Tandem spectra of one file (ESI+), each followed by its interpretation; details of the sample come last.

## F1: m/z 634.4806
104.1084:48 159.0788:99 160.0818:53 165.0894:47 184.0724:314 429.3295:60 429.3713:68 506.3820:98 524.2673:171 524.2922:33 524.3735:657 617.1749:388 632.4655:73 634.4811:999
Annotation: Assigned ions: 524.3735 C26H55NO7P+, 184.0724 C5H15NO4P+. Likely the lipid PC O-26:1 (C34H68NO7P, [M+H]+). RT = 5.3 min

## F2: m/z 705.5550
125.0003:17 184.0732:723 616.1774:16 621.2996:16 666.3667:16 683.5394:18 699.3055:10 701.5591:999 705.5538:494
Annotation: Tentative composition C38H78N2O7P+. RT = 5.3 min

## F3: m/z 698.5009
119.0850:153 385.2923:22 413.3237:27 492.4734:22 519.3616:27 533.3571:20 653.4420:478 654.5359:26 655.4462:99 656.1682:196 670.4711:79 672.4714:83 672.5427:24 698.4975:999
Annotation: Neutral losses: C2H4 to 670.4711, C2H7N to 653.4420. By mass alone: 119.0850 C9H11+. RT = 5.5 min

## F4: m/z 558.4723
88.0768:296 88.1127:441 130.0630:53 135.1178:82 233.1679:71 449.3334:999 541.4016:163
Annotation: By mass alone: 135.1178 C10H15+, 88.1127 C5H14N+, 88.0768 C4H10NO+. RT = 5.2 min

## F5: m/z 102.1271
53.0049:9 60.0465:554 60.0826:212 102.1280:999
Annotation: Tentative composition C6H16N+. A better scan would help confirm this. RT = 5.5 min

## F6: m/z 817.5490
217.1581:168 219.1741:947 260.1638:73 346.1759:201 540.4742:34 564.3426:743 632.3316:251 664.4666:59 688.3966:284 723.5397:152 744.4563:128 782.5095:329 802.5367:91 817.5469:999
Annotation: Neutral losses: H2O + NH3 to 782.5095. Fragment formulas: 782.5095 C48H68N3O6+, 688.3966 C40H54N3O7+, 564.3426 C33H46N3O5+, 219.1741 C15H23O+. Likely formula C48H69N3O7 ([M+NH4]+, ion C48H73N4O7+). Class: Benzene and substituted derivatives. RT = 5.3 min.
Structure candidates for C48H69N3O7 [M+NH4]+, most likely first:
CC(C)(C)c1cc(Cn2c(=O)n(Cc3cc(C(C)(C)C)c(O)c(C(C)(C)C)c3)c(=O)n(C(O)c3cc(C(C)(C)C)c(O)c(C(C)(C)C)c3)c2=O)cc(C(C)(C)C)c1O (in silico), p=0.12
CC(C)(C)c1cc(Cn2c(=O)n(Cc3cc(C(C)(C)C)c(O)c(C(C)(C)C)c3)c(=O)n(Cc3cc(C(C)(C)C)c(O)c(C(C)(C)CO)c3)c2=O)cc(C(C)(C)C)c1O (in silico), p=0.04
other, p=0.84

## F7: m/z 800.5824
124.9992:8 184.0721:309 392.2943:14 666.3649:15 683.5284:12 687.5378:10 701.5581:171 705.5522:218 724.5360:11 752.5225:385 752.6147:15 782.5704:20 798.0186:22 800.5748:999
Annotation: Fragment formulas: 782.5704 C44H81NO8P+, 752.5225 C42H75NO8P+, 184.0721 C5H15NO4P+. Likely the lipid PC 36:3;O (C44H82NO9P, [M+H]+). RT = 5.3 min

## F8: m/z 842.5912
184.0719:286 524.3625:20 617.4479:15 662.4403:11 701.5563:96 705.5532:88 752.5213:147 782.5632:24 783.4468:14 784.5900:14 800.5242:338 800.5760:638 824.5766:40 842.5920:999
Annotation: Neutral losses: C2H2O to 800.5760. Fragment formulas: 824.5766 C46H83NO9P+, 800.5760 C44H83NO9P+, 752.5213 C42H75NO8P+. Likely formula C46H84NO10P ([M+H]+, ion C46H85NO10P+). RT = 5.3 min

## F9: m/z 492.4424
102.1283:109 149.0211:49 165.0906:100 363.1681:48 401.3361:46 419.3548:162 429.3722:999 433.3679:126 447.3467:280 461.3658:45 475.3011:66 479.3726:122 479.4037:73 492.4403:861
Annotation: Neutral losses: C3H9N to 433.3679. Formula candidates: C31H58NO3+ (score 0.65, explains 46%). If C31H58NO3+: peaks explained: 433.3679 C28H49O3+, 429.3722 C29H49O2+, 419.3548 C27H47O3+. RT = 5.5 min

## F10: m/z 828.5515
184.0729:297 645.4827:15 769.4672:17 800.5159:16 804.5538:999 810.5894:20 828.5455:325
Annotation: Tentative composition C48H79NO8P+. RT = 5.6 min

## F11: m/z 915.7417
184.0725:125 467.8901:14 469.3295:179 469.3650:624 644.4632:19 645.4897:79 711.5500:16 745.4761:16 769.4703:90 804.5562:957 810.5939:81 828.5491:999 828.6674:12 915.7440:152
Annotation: Composition C58H100NaO6+; not identified further. A better scan would help confirm this. Some main peaks are unassigned, so the spectrum may be mixed. RT = 5.6 min

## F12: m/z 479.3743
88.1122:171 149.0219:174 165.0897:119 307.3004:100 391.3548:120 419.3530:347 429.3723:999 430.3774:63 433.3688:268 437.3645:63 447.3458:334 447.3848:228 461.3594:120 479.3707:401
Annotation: Neutral losses: CH4O to 447.3458, CH2O2 to 433.3688, C2H4O2 to 419.3530. Composition C29H51O5+; not identified further. A better scan would help confirm this. RT = 5.5 min

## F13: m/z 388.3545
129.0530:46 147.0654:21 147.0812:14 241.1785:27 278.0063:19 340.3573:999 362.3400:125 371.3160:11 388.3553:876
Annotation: Tentatively the lipid FA 24:1 amide (C24H47NO, [M+Na]+). Another ion of the same compound would help confirm this. RT = 5.5 min

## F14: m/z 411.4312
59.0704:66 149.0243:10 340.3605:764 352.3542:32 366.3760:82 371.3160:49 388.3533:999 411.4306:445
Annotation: Tentative composition C26H55N2O+. A better scan would help confirm this. RT = 5.5 min

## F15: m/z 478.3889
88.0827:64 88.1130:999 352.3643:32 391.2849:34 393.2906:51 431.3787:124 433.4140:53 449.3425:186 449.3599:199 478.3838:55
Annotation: Tentative composition C29H52NO4+. RT = 5.6 min

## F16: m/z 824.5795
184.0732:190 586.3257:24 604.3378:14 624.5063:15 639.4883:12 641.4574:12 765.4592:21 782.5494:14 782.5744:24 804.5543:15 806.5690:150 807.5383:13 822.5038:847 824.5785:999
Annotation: Neutral losses: H2O to 806.5690. Assigned ions: 806.5690 C46H81NO8P+, 184.0732 C5H15NO4P+. Tentative composition C46H83NO9P+. RT = 5.4 min

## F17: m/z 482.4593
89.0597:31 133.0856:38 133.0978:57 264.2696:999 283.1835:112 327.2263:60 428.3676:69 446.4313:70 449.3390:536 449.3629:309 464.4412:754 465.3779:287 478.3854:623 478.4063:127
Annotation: Composition C30H60NO3+; not identified further. A better scan would help confirm this. Some main peaks are unassigned, so the spectrum may be mixed. RT = 5.6 min

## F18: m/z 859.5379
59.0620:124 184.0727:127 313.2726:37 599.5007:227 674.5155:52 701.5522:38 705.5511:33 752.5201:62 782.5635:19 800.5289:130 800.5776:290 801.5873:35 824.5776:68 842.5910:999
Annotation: Tentative composition C45H80O13P+. RT = 5.3 min

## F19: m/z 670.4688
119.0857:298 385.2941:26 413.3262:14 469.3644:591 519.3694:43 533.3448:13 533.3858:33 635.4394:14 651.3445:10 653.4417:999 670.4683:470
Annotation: Neutral losses: NH3 to 653.4417. Main product ions: 653.4417 C40H61O7+, 469.3644 C31H49O3+. Likely formula C40H60O7 ([M+NH4]+, ion C40H64NO7+). RT = 5.5 min.
Structure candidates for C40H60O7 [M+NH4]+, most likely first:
CCCCCCCCCCCCCCCCCC(=O)OCC(O)C1OC(c2ccc(C)cc2)OC2COC(c3ccc(C)cc3)OC21, p=0.30
CCCCCCCCCCCCCCCCCC(=O)OCC(O)C1OC(c2ccc(C)c(C)c2)OC2COC(c3ccccc3)OC21 (in silico), p=0.03
CCCCCCCCCCCCCCCC(=O)OCC(O)C1OC(c2ccc(CC)cc2)OC2COC(c3ccc(CC)cc3)OC21 (in silico), p=0.03
other, p=0.64

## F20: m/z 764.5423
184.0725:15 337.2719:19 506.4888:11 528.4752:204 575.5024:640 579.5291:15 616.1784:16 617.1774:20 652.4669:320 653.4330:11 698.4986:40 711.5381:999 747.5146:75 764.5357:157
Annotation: Tentative composition C40H79NO10P+. Class: Glycerophospholipids. A better scan would help confirm this. RT = 5.5 min

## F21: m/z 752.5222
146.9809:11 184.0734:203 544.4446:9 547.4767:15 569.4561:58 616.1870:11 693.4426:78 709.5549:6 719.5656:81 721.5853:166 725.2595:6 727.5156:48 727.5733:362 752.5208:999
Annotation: Tentative composition C40H76NNaO8P+. A better scan would help confirm this. RT = 5.6 min

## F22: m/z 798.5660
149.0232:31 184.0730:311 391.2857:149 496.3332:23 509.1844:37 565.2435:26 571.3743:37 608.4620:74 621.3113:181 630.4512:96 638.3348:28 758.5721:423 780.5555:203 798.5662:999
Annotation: Neutral losses: H2O to 780.5555. Peaks explained: 780.5555 C44H79NO8P+, 630.4512 C34H65NO7P+, 391.2857 C24H39O4+, 184.0730 C5H15NO4P+. Likely formula C44H80NO9P ([M+H]+, ion C44H81NO9P+). Class: Glycerophospholipids. RT = 5.2 min

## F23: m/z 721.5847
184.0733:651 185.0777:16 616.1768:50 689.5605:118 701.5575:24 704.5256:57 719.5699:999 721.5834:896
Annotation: Neutral losses: CH4O to 689.5605. Tentative composition C39H82N2O7P+. A better scan would help confirm this. RT = 5.6 min

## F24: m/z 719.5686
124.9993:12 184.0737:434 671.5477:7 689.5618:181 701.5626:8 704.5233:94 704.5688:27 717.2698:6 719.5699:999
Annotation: Main product ions: 689.5618 C38H78N2O6P+, 184.0737 C5H15NO4P+. Likely formula C39H79N2O7P ([M+H]+, ion C39H80N2O7P+). RT = 5.6 min

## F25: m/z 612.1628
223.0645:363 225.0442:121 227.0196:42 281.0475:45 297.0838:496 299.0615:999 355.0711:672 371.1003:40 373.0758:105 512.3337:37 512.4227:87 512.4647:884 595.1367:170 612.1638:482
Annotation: Likely siloxane background ion. RT = 5.3 min

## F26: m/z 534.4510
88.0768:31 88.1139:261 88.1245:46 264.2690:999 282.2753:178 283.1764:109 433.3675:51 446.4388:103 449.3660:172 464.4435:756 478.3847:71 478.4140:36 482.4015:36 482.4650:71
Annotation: Tentative composition C33H60NO4+. A better scan would help confirm this. RT = 5.6 min

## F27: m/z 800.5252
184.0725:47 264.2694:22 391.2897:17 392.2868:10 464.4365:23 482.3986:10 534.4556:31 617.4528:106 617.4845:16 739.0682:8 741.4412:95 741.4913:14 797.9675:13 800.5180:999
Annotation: Fragment formulas: 741.4412 C41H67NaO8P+, 264.2694 C18H34N+. Tentatively the lipid PC 36:6 (C44H76NO8P, [M+Na]+). RT = 5.6 min

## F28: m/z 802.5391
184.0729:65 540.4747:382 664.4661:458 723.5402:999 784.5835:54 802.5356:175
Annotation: Peaks explained: 664.4661 C38H67NO6P+, 184.0729 C5H15NO4P+. Tentative composition C46H77NO8P+. RT = 5.3 min

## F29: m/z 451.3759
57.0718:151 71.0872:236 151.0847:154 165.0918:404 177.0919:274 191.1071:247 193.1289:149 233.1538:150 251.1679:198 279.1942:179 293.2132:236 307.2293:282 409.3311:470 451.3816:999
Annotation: Unknown. RT = 5.6 min

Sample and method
Species: Mus musculus
Material: plasma
Time: 10 months
Treatment: maternal Western diet plus BPA
Study: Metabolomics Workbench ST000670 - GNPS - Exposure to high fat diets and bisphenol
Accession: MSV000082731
